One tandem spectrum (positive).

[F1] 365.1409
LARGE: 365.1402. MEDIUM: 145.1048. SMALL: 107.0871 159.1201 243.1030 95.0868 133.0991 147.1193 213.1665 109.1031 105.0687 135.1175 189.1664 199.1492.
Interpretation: Ion formula probably C20H22NaO5+. A better scan would help confirm this. Elutes at 8.7 min.

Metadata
Sample origin: Homo sapiens
Instrument: maXis
Preparation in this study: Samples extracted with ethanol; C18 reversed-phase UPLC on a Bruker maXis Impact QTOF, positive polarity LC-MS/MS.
Method: C18 RP-UPLC maXis Impact positive mode
Clinical group: healthy late preterm infant
Material: skin swab
MassIVE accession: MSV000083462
